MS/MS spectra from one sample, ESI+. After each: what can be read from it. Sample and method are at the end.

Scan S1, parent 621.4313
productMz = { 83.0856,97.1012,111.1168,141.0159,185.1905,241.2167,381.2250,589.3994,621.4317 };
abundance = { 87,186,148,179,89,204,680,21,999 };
Ion C34H62NaO8+, likely [M+Na]+ of C34H62O8; structure open. Another ion of the same compound would help confirm this. Eluted at 621 s.

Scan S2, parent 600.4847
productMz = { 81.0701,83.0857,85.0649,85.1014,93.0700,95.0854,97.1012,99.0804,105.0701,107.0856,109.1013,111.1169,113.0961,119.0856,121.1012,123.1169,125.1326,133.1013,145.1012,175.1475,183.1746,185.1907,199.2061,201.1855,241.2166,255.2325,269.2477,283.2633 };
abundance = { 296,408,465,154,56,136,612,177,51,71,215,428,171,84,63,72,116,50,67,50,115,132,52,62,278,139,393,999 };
Main product ions: 283.2633 C18H35O2+, 111.1169 C8H15+, 97.1012 C7H13+, 85.0649 C5H9O+. Tentative composition C34H66NO7+. Eluted at 622 s.

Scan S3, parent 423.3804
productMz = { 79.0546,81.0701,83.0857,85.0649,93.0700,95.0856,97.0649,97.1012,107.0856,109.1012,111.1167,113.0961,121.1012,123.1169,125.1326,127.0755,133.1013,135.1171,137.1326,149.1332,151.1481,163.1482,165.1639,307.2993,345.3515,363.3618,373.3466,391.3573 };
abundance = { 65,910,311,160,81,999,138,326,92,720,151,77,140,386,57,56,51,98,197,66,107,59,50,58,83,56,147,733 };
Fragments with one fitting formula: 137.1326 C10H17+, 123.1169 C9H15+, 109.1012 C8H13+, 97.1012 C7H13+, 95.0856 C7H11+, 85.0649 C5H9O+, 83.0857 C6H11+, 81.0701 C6H9+. No confident formula. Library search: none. Eluted at 622 s.

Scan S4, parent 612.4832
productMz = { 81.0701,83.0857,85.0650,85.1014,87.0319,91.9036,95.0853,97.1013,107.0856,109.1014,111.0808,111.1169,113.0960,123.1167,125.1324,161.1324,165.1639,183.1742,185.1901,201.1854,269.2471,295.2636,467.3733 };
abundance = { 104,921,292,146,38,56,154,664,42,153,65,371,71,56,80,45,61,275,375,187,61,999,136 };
Main product ions: 295.2636 C19H35O2+, 185.1901 C12H25O+, 97.1013 C7H13+, 83.0857 C6H11+. Tentative composition C35H66NO7+. Eluted at 623 s.
Chance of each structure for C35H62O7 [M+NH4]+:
- Molvizarin, CCCCCCCCCCC(O)C1CCC(C2CCC(C(O)CCCCCCCCC(O)CC3=CC(C)OC3=O)O2)O1 (12%)
- mosin B, CCCCCCCCCCCCC(O)C1CCC(C(O)CCCCCC(=O)CCCCC(O)CC2=CC(C)OC2=O)O1 (7%)
- Annonacinone, CCCCCCCCCCCCC(O)C1CCC(C(O)CCCCC(=O)CCCCCC(O)CC2=CC(C)OC2=O)O1 (3%)
- other (78%)

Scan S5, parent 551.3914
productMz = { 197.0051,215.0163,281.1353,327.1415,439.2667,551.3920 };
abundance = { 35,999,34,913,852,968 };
Fragment formulas: 439.2667 C22H40NaO7+, 327.1415 C14H24NaO7+, 215.0163 C6H8NaO7+. Ion C30H56NaO7+, likely [M+Na]+ of C30H56O7; structure open. Eluted at 624 s.
Chance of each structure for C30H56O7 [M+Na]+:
- tris(2-ethylhexyl) 2-hydroxypropane-1,2,3-tricarboxylate, CCCCC(CC)COC(=O)CC(O)(CC(=O)OCC(CC)CCCC)C(=O)OCC(CC)CCCC (10%)
- trioctan-3-yl 2-hydroxypropane-1,2,3-tricarboxylate, CCCCCC(CC)OC(=O)CC(O)(CC(=O)OC(CC)CCCCC)C(=O)OC(CC)CCCCC (7%)
- CC(C)(C)CC(C)(C)OC(=O)CC(O)(CC(=O)OC(C)(C)CC(C)(C)C)C(=O)OC(C)(C)CC(C)(C)C (6%)
- trioctan-4-yl 2-hydroxypropane-1,2,3-tricarboxylate, CCCCC(CCC)OC(=O)CC(O)(CC(=O)OC(CCC)CCCC)C(=O)OC(CCC)CCCC (5%)
- trioctan-2-yl 2-hydroxypropane-1,2,3-tricarboxylate, CCCCCCC(C)OC(=O)CC(O)(CC(=O)OC(C)CCCCCC)C(=O)OC(C)CCCCCC (4%)
- other (68%)

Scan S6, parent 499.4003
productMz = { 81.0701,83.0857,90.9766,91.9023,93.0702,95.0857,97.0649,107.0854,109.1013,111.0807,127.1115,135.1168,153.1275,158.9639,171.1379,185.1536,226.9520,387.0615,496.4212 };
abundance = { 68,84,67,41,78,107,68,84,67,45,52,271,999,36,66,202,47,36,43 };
Peaks explained: 153.1275 C10H17O+, 135.1168 C10H15+. Tentative composition C29H55O6+. Eluted at 624 s.

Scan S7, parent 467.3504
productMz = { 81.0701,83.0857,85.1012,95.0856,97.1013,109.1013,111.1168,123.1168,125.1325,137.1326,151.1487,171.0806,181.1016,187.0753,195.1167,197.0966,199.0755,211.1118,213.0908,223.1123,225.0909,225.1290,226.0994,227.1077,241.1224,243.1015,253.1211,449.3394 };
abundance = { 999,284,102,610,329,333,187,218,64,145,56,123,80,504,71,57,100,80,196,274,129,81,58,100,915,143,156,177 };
Mass differences fit H2O to 449.3394. Peaks explained: 241.1224 C16H17O2+, 187.0753 C12H11O2+, 109.1013 C8H13+, 97.1013 C7H13+, 95.0856 C7H11+, 81.0701 C6H9+. Ion C31H47O3+, likely [M+H]+ of C31H46O3; structure open. Likely class: Prenol lipids. Eluted at 624 s.
Chance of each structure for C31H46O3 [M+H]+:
- Phytonadione epoxide, (E,2S,3R)-, CC(=CCC12OC1(C)C(=O)c1ccccc1C2=O)CCCC(C)CCCC(C)CCCC(C)C (18%)
- omega-hydroxyphylloquinone, CC(=CCC1=C(C)C(=O)c2ccccc2C1=O)CCCC(C)CCCC(C)CCCC(C)CO (9%)
- CC(=CCC1=C(C)C(=O)c2ccccc2C1=O)CC(O)CC(C)CCCC(C)CCCC(C)C (6%)
- other (67%)

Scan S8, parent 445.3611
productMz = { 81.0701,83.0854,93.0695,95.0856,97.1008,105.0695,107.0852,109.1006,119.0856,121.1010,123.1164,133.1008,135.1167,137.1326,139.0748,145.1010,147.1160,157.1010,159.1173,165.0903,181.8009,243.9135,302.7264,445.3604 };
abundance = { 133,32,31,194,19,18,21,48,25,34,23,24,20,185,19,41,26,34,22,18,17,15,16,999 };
Assigned ions: 137.1326 C10H17+, 95.0856 C7H11+, 81.0701 C6H9+. [M+H]+ of C28H48N2S; best candidate, uncertain: CC(C)CCCC(C)C1CCC2C3CC=C4CC(SC(=N)N)CCC4(C)C3CCC12C. Eluted at 624 s.
Chance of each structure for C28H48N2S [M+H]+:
- CC(C)CCCC(C)C1CCC2C3CC=C4CC(SC(=N)N)CCC4(C)C3CCC12C (66%)
- other (34%)

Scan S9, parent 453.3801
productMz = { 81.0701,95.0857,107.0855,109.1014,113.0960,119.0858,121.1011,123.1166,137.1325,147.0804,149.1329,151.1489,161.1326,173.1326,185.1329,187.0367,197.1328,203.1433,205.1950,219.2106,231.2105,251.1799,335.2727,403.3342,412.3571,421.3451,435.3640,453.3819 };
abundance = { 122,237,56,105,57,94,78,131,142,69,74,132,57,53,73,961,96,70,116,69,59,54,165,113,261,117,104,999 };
Fragments with one fitting formula: 151.1489 C11H19+, 149.1329 C11H17+, 137.1325 C10H17+, 123.1166 C9H15+, 119.0858 C9H11+, 109.1014 C8H13+, 95.0857 C7H11+, 81.0701 C6H9+. No confident formula. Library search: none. Eluted at 625 s.

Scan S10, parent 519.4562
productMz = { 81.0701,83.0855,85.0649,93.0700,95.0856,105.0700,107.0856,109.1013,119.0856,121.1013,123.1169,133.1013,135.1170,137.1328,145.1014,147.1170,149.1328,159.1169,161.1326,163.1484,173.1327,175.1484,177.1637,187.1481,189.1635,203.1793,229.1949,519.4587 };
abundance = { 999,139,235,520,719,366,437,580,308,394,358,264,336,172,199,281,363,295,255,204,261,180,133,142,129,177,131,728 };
Candidate ion formulas, none certain: C37H59O+, score 0.80. Assuming C37H59O+: fragments: 109.1013 C8H13+, 95.0856 C7H11+, 81.0701 C6H9+. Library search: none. Eluted at 625 s.

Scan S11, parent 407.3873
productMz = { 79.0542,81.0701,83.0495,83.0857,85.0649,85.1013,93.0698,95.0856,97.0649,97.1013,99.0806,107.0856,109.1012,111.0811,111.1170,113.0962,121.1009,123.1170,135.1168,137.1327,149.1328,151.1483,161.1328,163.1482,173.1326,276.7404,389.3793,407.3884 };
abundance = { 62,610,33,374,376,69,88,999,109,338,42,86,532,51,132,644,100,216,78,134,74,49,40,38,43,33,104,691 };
Fragments: 113.0962 C7H13O+, 109.1012 C8H13+, 95.0856 C7H11+, 85.0649 C5H9O+, 83.0857 C6H11+, 81.0701 C6H9+. Composition C27H51O2+; not identified further. Eluted at 626 s.

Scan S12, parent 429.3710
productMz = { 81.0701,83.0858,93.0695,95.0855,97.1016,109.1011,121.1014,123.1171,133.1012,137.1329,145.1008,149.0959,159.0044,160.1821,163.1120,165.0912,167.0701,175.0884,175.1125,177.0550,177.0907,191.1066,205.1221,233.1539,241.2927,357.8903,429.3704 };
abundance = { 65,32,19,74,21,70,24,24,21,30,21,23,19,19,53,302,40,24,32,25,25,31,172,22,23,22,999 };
Fragments with one fitting formula: 163.1120 C11H15O+, 145.1008 C11H13+, 137.1329 C10H17+, 123.1171 C9H15+, 109.1011 C8H13+, 95.0855 C7H11+, 83.0858 C6H11+, 81.0701 C6H9+. Candidate ion formulas, none certain: C24H49N2O4+, score 0.15. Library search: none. Eluted at 626 s.

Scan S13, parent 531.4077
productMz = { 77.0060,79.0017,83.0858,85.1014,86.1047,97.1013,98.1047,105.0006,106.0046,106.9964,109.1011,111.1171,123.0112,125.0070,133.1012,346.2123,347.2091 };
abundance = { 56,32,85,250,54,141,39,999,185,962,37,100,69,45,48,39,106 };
Ion C30H59O5S+, likely [M+H]+ of C30H58O5S; structure open. Eluted at 627 s.
Chance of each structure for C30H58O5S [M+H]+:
- Didodecyl 3,3'-sulphinylbispropionate, CCCCCCCCCCCCOC(=O)CC[S+]([O-])CCC(=O)OCCCCCCCCCCCC (27%)
- CCCCCCCCCCCCOC(=O)CCSCCC(=O)OCCCCCCCCCCCCO (in silico) (6%)
- other (67%)

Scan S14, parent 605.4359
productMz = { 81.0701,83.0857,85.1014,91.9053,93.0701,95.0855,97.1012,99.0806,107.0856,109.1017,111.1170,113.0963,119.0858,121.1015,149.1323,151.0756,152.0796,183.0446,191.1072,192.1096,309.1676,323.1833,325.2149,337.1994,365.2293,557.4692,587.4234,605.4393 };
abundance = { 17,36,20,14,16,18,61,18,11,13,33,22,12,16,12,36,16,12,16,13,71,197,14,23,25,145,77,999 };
Mass differences fit H2O to 587.4234. Fragments with one fitting formula: 113.0963 C7H13O+, 111.1170 C8H15+, 99.0806 C6H11O+, 97.1012 C7H13+, 95.0855 C7H11+, 85.1014 C6H13+, 83.0857 C6H11+, 81.0701 C6H9+. No confident formula. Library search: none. Eluted at 627 s.

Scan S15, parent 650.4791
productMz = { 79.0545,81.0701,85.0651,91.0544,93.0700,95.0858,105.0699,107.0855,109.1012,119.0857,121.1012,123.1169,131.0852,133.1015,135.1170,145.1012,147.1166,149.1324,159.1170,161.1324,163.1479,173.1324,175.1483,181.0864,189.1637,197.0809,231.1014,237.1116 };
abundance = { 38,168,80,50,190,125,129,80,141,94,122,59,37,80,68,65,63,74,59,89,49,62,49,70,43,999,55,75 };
Candidate ion formulas, none certain: C41H64NO5+, score 0.64. Assuming C41H64NO5+: main product ions: 197.0809 C10H13O4+, 93.0700 C7H9+. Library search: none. Eluted at 628 s.

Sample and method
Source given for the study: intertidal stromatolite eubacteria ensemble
Instrument: Q Exactive
Preparation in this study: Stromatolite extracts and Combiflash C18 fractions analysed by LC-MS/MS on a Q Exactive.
Run details: setting: intertidal pool
Title: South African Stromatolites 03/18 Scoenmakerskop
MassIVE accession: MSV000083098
